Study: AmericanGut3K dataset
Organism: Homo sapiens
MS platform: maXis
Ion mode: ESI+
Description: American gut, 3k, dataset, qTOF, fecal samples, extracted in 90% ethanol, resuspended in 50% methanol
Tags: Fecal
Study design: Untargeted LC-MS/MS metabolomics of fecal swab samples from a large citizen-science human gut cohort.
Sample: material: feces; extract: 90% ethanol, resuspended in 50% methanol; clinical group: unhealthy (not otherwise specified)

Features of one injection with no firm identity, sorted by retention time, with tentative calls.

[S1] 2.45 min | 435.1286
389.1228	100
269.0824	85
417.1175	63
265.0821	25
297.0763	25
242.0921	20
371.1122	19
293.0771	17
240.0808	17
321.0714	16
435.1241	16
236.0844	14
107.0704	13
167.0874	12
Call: Precursor loses H2O to 417.1175, CH2O2 to 389.1228, CH2O2 + H2O to 371.1122. By mass alone: 107.0704 C4H11O3+. Formula: undetermined. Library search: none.

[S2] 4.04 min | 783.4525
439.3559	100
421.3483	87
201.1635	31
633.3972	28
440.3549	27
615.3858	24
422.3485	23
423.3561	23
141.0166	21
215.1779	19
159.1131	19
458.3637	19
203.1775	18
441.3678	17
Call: Ion formula C41H67O14+; adduct and structure open. This scan alone may not settle the call.

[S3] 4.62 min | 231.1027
185.0960	100	C13H13O+ (loss of CH2O2)
170.0714	21	C12H10O+•
169.0668	20
85.0625	12
154.0831	12
231.1024	12	C14H15O3+ (precursor)
141.0751	11
132.9637	9
157.0028	8
171.0787	7
186.0971	7
127.0355	6
153.0711	6
158.0750	6
Call: Tentative composition C14H15O3+. This scan alone may not settle the call. Estimated probability 0.70.
